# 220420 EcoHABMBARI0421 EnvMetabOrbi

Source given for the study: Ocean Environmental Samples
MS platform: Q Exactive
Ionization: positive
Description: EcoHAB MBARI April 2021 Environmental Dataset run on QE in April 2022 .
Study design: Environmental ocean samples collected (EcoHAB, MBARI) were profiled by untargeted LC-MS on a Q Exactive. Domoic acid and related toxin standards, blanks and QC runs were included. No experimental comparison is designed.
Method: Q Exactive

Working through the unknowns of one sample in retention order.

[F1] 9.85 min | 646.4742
305.2116  100 (C19H29O3+)
91.0543  22 (C7H7+)
133.1013  22 (C10H13+)
173.0812  21 (C8H13O4+)
99.0443  16 (C5H7O2+)
93.0701  14 (C7H9+)
317.1238  14 (C14H21O8+)
105.0700  13 (C8H9+)
403.2482  12
213.1640  12 (C16H21+)
79.0546  11 (C6H7+)
81.0701  10 (C6H9+)
121.1015  9 (C9H13+)
231.1746  9 (C16H23O+)
119.0856  8 (C9H11+)
131.0859  8 (C10H11+)
95.0856  8 (C7H11+)
243.0867  8 (C11H15O6+)
127.0392  8 (C6H7O3+)
171.1170  8 (C13H15+)
107.0856  8 (C8H11+)
89.0599  8 (C4H9O2+)
147.1172  7 (C11H15+)
145.1014  7 (C11H13+)
184.0736  7
547.2918  6
129.0549  6 (C6H9O3+)
135.1170  6 (C10H15+)
Result: Likely formula C31H64O12 ([M+NH4]+, ion C31H68NO12+). Likely class: Organooxygen compounds. A better scan would help confirm this.
Possible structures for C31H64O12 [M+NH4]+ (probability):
CCCCCCCCCOCCOCCOCCOCCOCCOCCOCCOCCOCCOCCOCCO (0.24)
other (0.76)

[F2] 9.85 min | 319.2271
261.1853  100 (C17H25O2+ loss of C3H6O)
301.2166  60 (C20H29O2+ loss of H2O)
319.2267  53 (C20H31O3+ (precursor))
287.1645  50
301.1804  45
217.1229  45 (C14H17O2+)
121.1013  40 (C9H13+)
161.0962  30 (C11H13O+)
107.0858  29 (C8H11+)
259.1686  28 (C17H23O2+ loss of C3H8O)
245.1536  27 (C16H21O2+ loss of C4H10O)
133.1019  26 (C10H13+)
109.1012  26 (C8H13+)
199.1481  26 (C15H19+)
171.1379  25 (C10H19O2+)
119.0855  25 (C9H11+)
145.1012  24 (C11H13+)
95.0856  23 (C7H11+)
171.1169  21 (C13H15+)
93.0700  20 (C7H9+)
81.0698  20 (C6H9+)
159.1167  20 (C12H15+)
175.1116  20 (C12H15O+)
173.1328  20 (C13H17+)
105.0699  19 (C8H9+)
135.1169  18 (C10H15+)
227.1432  18
241.1592  18 (C17H21O+ loss of C3H10O2)
Result: Likely formula C20H30O3 ([M+H]+, ion C20H31O3+).
Possible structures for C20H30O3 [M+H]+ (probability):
Steviol, C=C1CC23CCC4C(C)(C(=O)O)CCCC4(C)C2CCC1(O)C3 (0.16)
other (0.84)

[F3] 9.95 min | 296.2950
296.2944  100 (C19H38NO+ (precursor))
95.0858  22 (C7H11+)
81.0702  19 (C6H9+)
279.2321  19
109.1013  15 (C8H13+)
161.1325  11 (C12H17+)
123.1168  9 (C9H15+)
255.1374  8
278.2197  8
121.1016  8 (C9H13+)
133.1010  7 (C10H13+)
107.0856  7 (C8H11+)
105.0701  6 (C8H9+)
83.0859  6 (C6H11+)
93.0698  6 (C7H9+)
279.1985  6
219.1378  6
163.1486  6
179.1437  5
159.1169  5
261.1847  5
147.1173  5 (C11H15+)
85.0648  5 (C5H9O+)
135.1168  5 (C10H15+)
101.0595  5
243.2105  4
165.1274  4
97.1016  4 (C7H13+)
Result: Tentative composition C19H38NO+.

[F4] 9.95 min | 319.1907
319.1902  100 (C19H27O4+ (precursor))
301.2166  47
287.1641  43 (C18H23O3+ loss of CH4O)
109.1012  42 (C8H13+)
95.0856  40 (C7H11+)
119.0858  36 (C9H11+)
301.1804  36 (C19H25O3+ loss of H2O)
217.1224  35 (C14H17O2+)
107.0857  34 (C8H11+)
123.0805  33 (C8H11O+)
259.1712  30
121.1013  28 (C9H13+)
145.1010  27 (C11H13+)
269.1543  27 (C18H21O2+ loss of CH6O2)
81.0700  27 (C6H9+)
109.0650  26 (C7H9O+)
93.0702  25 (C7H9+)
133.1010  23 (C10H13+)
105.0701  22 (C8H9+)
161.0963  21 (C11H13O+)
185.1324  21 (C14H17+)
241.1588  21 (C17H21O+ loss of C2H6O3)
123.1171  20 (C9H15+)
159.1172  20 (C12H15+)
242.2119  19
245.1535  19 (C16H21O2+ loss of C3H6O2)
231.1387  19 (C15H19O2+ loss of C4H8O2)
173.1328  19 (C13H17+)
Result: Composition C19H27O4+; not identified further.

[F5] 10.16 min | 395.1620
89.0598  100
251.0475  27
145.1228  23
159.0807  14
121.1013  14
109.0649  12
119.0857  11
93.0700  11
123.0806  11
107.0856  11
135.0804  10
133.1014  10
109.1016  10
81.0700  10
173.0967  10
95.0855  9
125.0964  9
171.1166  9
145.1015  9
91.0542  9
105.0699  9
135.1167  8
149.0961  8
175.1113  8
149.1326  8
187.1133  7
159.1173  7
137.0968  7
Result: By mass alone: 171.1166 C13H15+, 159.1173 C12H15+, 149.1326 C11H17+, 149.0961 C10H13O+, 145.1228 C8H17O2+, 145.1015 C11H13+, 135.1167 C10H15+, 135.0804 C9H11O+, 133.1014 C10H13+, 125.0964 C8H13O+, 123.0806 C8H11O+, 121.1013 C9H13+, 119.0857 C9H11+, 109.1016 C8H13+, 109.0649 C7H9O+, 107.0856 C8H11+, 105.0699 C8H9+, 95.0855 C7H11+, 93.0700 C7H9+, 91.0542 C7H7+, 89.0598 C4H9O2+, 81.0700 C6H9+. Commonly read as 89.0598 (polyethylene glycol unit), though other structures fit. Candidate ion formulas, none certain: C20H28O6P+ (100% of fragment height).

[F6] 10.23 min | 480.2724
89.0598  100
145.1226  51 (C8H17O2+)
121.1011  14 (C9H13+)
91.8922  13
286.2469  12
95.0856  11 (C7H11+)
195.0032  11
123.0806  10 (C8H11O+)
135.0801  10 (C9H11O+)
107.0855  9 (C8H11+)
231.1381  8 (C15H19O2+)
351.2693  8
319.1324  8
109.0650  8 (C7H9O+)
463.2479  8
109.1013  8 (C8H13+)
105.0699  7 (C8H9+)
159.1170  7 (C12H15+)
91.0542  7 (C7H7+)
145.1016  7 (C11H13+)
121.0655  7 (C8H9O+)
119.0856  7 (C9H11+)
175.1118  7 (C12H15O+)
143.0853  7 (C11H11+)
111.0806  7 (C7H11O+)
81.0703  7 (C6H9+)
93.0700  7 (C7H9+)
135.1167  7 (C10H15+)
Result: Tentative composition C24H43KNO6+. This ion alone may not settle the call.

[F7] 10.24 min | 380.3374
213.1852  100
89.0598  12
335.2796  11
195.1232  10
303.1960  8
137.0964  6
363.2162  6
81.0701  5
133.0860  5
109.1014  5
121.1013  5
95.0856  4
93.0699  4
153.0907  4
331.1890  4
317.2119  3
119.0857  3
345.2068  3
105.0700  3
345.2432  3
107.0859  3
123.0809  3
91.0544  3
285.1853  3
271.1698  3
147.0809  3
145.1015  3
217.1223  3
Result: Composition C20H46NO5+; not identified further. Much of the strong signal is not assigned to this ion.

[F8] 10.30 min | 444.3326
315.1807  100 (C16H27O6+ (*c1ccc(OCCOCCOCCOCCOCCO)cc1))
89.0599  66
121.0649  58 (C8H9O+)
133.0861  46
165.0913  41 (C10H13O2+)
427.3058  31 (C24H43O6+ loss of NH3)
203.1280  20 (C10H19O4+)
209.1174  17 (C12H17O3+)
233.1903  16 (C16H25O+ (*CCOc1ccc(C(C)(C)CC(C)(C)C)cc1))
277.2165  16
147.0807  12 (C10H11O+)
177.1128  9
139.1117  7 (C9H15O+)
93.0700  7 (C7H9+)
185.1177  6 (C10H17O3+)
227.1280  5 (C12H19O4+)
199.0732  5
121.1012  5 (C9H13+)
149.0968  4
299.1621  4
271.1543  3
135.0805  3
321.2432  3
399.2538  3
87.0442  3
119.0857  2
95.0854  2
107.0855  2
Result: [M+NH4]+ of C24H42O6, probably CC(C)(C)CC(C)(C)c1ccc(OCCOCCOCCOCCOCCO)cc1. Likely class: Benzene and substituted derivatives.
Possible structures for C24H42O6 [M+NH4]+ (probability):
CC(C)(C)CC(C)(C)c1ccc(OCCOCCOCCOCCOCCO)cc1 (0.75)
other (0.25)

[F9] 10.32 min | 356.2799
227.1282  100 (C12H19O4+)
121.0650  53 (C8H9O+)
165.0914  43 (C10H13O2+)
89.0599  19
133.0861  16
283.1100  9
320.2565  8
93.0701  6 (C7H9+)
227.0476  6
139.0754  5 (C8H11O2+)
338.3428  5
147.0806  4 (C10H11O+)
209.1176  3
339.1722  3
91.0541  3
95.0493  3
318.2418  2
Result: Tentatively CC(C)(C)CC(C)(C)c1ccc(OCCOCCOCCO)cc1 (C20H34O4, [M+NH4]+).
Possible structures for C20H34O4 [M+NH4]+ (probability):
CC(C)(C)CC(C)(C)c1ccc(OCCOCCOCCO)cc1 (0.63)
CCCCCC(C)(C)c1ccc(OCCOCCOCCO)cc1 (0.06)
other (0.31)

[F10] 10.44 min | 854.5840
89.0599  100 (C4H9O2+)
133.0861  44 (C6H13O3+)
87.0443  37 (C4H7O2+)
291.2320  25 (C19H31O2+)
247.2062  17 (C17H27O+)
184.0740  17 (C9H12O4+•)
121.0650  14 (C8H9O+)
85.1013  13 (C6H13+)
177.1128  13 (C8H17O4+)
147.0806  8 (C10H11O+)
149.0971  7 (C10H13O+)
131.0701  7 (C6H11O3+)
163.1117  5 (C11H15O+)
175.0974  4
135.0812  4
150.1906  4
238.9385  4
191.1070  3
82.9874  3
Result: Tentatively CCCCCCCCCc1ccc(OCCOCCOCCOCCOCCOCCOCCOCCOCCOCCOCCOCCOCCOCCO)cc1 (C43H80O15, [M+NH4]+).
Possible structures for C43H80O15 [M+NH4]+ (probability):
CCCCCCCCCc1ccc(OCCOCCOCCOCCOCCOCCOCCOCCOCCOCCOCCOCCOCCOCCO)cc1 (0.53)
CCCCCCC(C)(C)c1ccc(OCCOCCOCCOCCOCCOCCOCCOCCOCCOCCOCCOCCOCCOCCO)cc1 (0.05)
other (0.42)

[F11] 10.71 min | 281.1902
197.1651  100
281.1902  76 (C20H25O+ (precursor))
140.1075  38
95.0856  30 (C7H11+)
81.0701  24 (C6H9+)
109.1011  23 (C8H13+)
133.1010  20 (C10H13+)
107.0856  17 (C8H11+)
161.0962  17 (C11H13O+)
159.0807  15 (C11H11O+)
263.1800  14 (C20H23+ loss of H2O)
157.1012  14 (C12H13+)
93.0697  14 (C7H9+)
91.0542  12 (C7H7+)
221.1324  12 (C17H17+ loss of C3H8O)
264.2407  12
119.0852  11 (C9H11+)
83.0854  11 (C6H11+)
246.2300  10
145.1010  10 (C11H13+)
225.1264  10
237.1630  9
135.1170  9 (C10H15+)
98.1049  9
249.1280  9
105.0699  8 (C8H9+)
97.1009  8 (C7H13+)
199.1365  8
Result: Composition C20H25O+; not identified further.

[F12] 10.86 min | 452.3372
149.0237  100 (C8H5O3+)
167.0335  18 (C8H7O4+)
195.1230  16 (C8H19O5+)
89.0599  14
133.0860  13
103.0390  12 (C4H7O3+)
129.1275  10 (C8H17O+)
111.1171  8 (C8H15+)
227.2003  8 (C14H27O2+)
253.1276  8
235.1176  6
207.1226  5 (C9H19O5+)
131.0711  4 (C6H11O3+)
239.1472  4
427.1533  3
302.3649  3
428.4127  3
Result: Tentative composition C26H46NO5+.

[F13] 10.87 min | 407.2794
149.0236  100 (C8H5O3+)
314.7104  12
167.0341  11 (C8H7O4+)
314.7425  6
129.1278  6 (C8H17O+)
111.1168  6 (C8H15+)
331.7399  5
218.8009  4
225.0313  4
Result: Likely formula C24H38O5 ([M+H]+, ion C24H39O5+). Likely class: Benzene and substituted derivatives.
Possible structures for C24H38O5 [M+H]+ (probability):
CCCCC(CC)COC(=O)c1ccccc1C(=O)OCC(CC)CC(O)CC (0.05)
CCCCCCCCOC(=O)c1ccccc1C(=O)OCCCCCCCCO (in silico) (0.05)
other (0.90)

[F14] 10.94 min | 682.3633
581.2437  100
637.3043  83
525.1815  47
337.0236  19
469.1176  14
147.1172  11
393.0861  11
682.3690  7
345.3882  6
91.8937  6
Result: Precursor loses C2H7N to 637.3043. By mass alone: 147.1172 C11H15+.

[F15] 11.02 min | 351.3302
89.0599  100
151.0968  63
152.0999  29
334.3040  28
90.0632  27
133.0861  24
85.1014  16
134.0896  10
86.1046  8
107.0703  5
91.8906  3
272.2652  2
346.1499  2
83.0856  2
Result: Precursor loses NH3 to 334.3040. By mass alone: 151.0968 C6H15O4+, 133.0861 C6H13O3+, 89.0599 C4H9O2+, 85.1014 C6H13+. Commonly read as 133.0861 (polyethylene glycol unit), 89.0599 (polyethylene glycol unit), though other structures fit.

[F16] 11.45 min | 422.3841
89.0599  100
133.0862  43
195.1230  34 (C8H19O5+)
405.3579  30 (C23H49O5+ loss of NH3)
85.1013  12 (C6H13+)
177.1121  8
314.7959  7
314.7626  6
107.0702  6 (C4H11O3+)
151.0964  5 (C6H15O4+)
308.7263  4
299.9743  3
Result: [M+NH4]+ of C23H48O5; a weak lead is 2-[2-[2-(2-pentadecoxyethoxy)ethoxy]ethoxy]ethanol, CCCCCCCCCCCCCCCOCCOCCOCCOCCO or something close to it. Likely class: Organooxygen compounds.
Possible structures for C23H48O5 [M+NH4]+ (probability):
2-[2-[2-(2-pentadecoxyethoxy)ethoxy]ethoxy]ethanol, CCCCCCCCCCCCCCCOCCOCCOCCOCCO (0.51)
other (0.49)

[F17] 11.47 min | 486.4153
127.1119  100 (C8H15O+)
203.1276  16 (C10H19O4+)
486.4159  11 (C28H56NO5+ (precursor))
314.7894  10
314.6973  9
314.7578  9
373.9138  6
433.9647  6
209.8484  5
435.3683  5
120.9252  5
139.1116  5 (C9H15O+)
75.0315  4
Result: Composition C28H56NO5+; not identified further. A better scan would help confirm this.

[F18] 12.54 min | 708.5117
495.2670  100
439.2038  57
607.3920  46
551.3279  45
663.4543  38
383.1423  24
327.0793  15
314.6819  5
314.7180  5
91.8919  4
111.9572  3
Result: Precursor loses C2H7N to 663.4543. Candidate ion formulas, none certain: C44H71NO4P+ (84% of fragment height).
